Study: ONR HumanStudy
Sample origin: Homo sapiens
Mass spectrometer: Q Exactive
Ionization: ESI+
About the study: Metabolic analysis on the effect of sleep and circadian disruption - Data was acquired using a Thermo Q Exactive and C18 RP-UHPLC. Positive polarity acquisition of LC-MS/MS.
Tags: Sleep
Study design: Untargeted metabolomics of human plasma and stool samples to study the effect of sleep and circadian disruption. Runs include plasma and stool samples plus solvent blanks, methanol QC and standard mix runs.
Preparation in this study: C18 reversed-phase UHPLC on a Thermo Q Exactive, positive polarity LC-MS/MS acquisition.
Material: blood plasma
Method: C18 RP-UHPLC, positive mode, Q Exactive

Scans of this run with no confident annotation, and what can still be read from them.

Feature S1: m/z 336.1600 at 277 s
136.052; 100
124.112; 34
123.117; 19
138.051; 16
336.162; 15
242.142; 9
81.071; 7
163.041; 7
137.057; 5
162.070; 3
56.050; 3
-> By mass alone: 124.112 C8H14N+, 123.117 C9H15+, 81.071 C6H9+.

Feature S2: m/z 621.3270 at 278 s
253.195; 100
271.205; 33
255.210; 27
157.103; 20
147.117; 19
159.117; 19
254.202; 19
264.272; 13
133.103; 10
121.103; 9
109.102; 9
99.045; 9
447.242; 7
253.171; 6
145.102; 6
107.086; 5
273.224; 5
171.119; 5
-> Tentative composition C33H49O11+.

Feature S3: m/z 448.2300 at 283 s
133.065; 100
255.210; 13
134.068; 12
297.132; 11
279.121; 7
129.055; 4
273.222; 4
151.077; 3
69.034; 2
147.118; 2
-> Tentative composition C24H34NO7+. A better scan would help confirm this.

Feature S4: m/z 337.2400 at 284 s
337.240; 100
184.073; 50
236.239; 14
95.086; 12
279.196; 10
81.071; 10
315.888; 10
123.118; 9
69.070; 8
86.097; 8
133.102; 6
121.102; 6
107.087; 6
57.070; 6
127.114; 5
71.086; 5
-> By mass alone: 123.118 C9H15+, 95.086 C7H11+, 86.097 C5H12N+, 81.071 C6H9+, 69.070 C5H9+.

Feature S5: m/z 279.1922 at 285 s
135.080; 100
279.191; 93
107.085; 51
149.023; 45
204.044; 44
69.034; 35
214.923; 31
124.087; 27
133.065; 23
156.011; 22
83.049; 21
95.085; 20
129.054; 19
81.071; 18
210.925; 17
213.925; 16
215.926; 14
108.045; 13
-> By mass alone: 95.085 C7H11+, 81.071 C6H9+, 69.034 C4H5O+.

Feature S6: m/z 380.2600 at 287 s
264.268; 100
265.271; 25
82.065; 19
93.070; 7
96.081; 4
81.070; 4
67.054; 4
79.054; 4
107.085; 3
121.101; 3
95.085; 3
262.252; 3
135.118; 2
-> By mass alone: 93.070 C7H9+, 82.065 C5H8N+.

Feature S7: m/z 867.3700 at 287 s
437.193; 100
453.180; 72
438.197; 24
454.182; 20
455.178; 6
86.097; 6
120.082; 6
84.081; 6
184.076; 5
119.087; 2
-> By mass alone: 86.097 C5H12N+, 84.081 C5H10N+.

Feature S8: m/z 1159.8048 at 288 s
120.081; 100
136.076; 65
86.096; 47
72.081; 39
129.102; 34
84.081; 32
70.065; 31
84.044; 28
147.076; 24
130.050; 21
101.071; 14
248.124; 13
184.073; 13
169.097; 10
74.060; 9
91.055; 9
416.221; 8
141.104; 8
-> By mass alone: 136.076 C8H10NO+, 120.081 C8H10N+, 86.096 C5H12N+, 84.081 C5H10N+, 72.081 C4H10N+. Commonly read as 136.076 (tyrosine immonium), 120.081 (phenylalanine immonium), 84.081 (lysine or pipecolate immonium), though other structures fit.

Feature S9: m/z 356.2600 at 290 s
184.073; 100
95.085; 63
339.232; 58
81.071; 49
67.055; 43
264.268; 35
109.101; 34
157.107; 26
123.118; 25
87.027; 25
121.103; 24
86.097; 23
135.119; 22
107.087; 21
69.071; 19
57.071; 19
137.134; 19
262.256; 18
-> Losses from the precursor: NH3 to 339.232. By mass alone: 109.101 C8H13+, 95.085 C7H11+, 86.097 C5H12N+, 81.071 C6H9+, 67.055 C5H7+.

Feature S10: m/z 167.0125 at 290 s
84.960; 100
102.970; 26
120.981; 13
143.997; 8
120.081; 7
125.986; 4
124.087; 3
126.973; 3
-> Likely inorganic or metal-containing ion.

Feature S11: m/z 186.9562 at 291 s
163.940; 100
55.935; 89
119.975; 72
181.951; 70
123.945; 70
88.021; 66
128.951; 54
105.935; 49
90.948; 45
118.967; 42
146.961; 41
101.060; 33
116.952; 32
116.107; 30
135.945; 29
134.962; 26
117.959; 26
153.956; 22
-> Likely inorganic or metal-containing ion.

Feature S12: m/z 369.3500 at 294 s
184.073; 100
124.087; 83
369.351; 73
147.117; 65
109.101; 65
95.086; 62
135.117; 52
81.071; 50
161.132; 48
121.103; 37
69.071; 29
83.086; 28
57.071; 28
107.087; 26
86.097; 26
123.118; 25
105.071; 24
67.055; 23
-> By mass alone: 147.117 C11H15+, 135.117 C10H15+, 109.101 C8H13+, 95.086 C7H11+, 81.071 C6H9+.

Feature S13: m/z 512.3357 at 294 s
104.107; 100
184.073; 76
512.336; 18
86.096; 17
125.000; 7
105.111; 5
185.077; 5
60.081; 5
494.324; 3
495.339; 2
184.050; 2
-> Tentatively the lipid LPC 16:0;O (C24H50NO8P, [M+H]+).

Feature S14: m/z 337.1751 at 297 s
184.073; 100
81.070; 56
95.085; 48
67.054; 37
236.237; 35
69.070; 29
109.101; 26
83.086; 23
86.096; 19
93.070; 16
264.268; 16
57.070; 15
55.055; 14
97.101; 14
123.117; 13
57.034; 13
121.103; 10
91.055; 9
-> By mass alone: 109.101 C8H13+, 95.085 C7H11+, 81.070 C6H9+, 69.070 C5H9+, 67.054 C5H7+. Ranked ion formulas (unconfirmed): C17H25N2O5+, score 0.31.

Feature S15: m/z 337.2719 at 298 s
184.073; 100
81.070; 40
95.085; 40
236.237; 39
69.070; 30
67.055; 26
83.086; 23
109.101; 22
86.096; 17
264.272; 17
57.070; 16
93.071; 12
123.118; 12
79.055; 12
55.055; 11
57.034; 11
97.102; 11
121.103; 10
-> By mass alone: 95.085 C7H11+, 83.086 C6H11+, 81.070 C6H9+, 69.070 C5H9+, 67.055 C5H7+.

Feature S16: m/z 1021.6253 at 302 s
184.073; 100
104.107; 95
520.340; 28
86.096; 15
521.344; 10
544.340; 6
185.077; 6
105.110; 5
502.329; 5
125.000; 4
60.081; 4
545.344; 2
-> By mass alone: 104.107 C5H14NO+, 86.096 C5H12N+. Commonly read as 104.107 (choline), though other structures fit.

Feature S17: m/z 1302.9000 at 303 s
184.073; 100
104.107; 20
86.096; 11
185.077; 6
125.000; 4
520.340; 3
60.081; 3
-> By mass alone: 104.107 C5H14NO+, 86.096 C5H12N+. Commonly read as 104.107 (choline), though other structures fit.

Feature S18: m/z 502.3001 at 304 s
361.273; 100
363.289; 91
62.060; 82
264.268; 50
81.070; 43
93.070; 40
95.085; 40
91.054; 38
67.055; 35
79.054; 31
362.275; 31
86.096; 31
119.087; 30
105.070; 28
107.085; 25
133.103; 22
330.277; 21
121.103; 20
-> By mass alone: 95.085 C7H11+, 93.070 C7H9+, 91.054 C7H7+, 81.070 C6H9+, 62.060 C2H8NO+. Commonly read as 91.054 (benzyl or tropylium), though other structures fit.

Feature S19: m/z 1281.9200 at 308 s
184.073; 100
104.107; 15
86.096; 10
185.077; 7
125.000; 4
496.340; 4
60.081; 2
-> By mass alone: 104.107 C5H14NO+, 86.096 C5H12N+. Commonly read as 104.107 (choline), though other structures fit.

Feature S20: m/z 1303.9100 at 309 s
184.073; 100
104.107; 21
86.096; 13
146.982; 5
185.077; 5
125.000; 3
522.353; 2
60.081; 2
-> By mass alone: 104.107 C5H14NO+, 86.096 C5H12N+. Commonly read as 104.107 (choline), though other structures fit.

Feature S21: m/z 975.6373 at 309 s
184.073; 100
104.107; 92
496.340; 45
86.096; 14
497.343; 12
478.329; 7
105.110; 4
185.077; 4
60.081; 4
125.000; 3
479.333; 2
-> By mass alone: 104.107 C5H14NO+, 86.096 C5H12N+. Commonly read as 104.107 (choline), though other structures fit.

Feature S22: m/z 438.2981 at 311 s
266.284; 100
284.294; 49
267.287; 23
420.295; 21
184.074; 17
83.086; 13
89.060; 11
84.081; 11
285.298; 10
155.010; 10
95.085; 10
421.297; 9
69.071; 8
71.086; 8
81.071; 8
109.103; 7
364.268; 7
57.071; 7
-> Probably LPE O-16:1, C21H44NO6P, as [M+H]+.

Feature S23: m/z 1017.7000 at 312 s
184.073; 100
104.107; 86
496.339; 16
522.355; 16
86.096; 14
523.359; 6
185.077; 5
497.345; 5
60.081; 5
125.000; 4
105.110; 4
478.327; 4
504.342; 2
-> By mass alone: 104.107 C5H14NO+, 86.096 C5H12N+. Commonly read as 104.107 (choline), though other structures fit.

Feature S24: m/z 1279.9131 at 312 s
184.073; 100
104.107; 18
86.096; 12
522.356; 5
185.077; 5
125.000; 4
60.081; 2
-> By mass alone: 104.107 C5H14NO+, 86.096 C5H12N+. Commonly read as 104.107 (choline), though other structures fit.

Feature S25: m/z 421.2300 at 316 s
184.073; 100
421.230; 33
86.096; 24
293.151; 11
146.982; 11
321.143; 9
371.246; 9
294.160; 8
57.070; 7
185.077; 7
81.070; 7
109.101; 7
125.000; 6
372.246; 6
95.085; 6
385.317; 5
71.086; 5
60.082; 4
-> By mass alone: 109.101 C8H13+, 95.085 C7H11+, 86.096 C5H12N+, 81.070 C6H9+, 57.070 C4H9+.
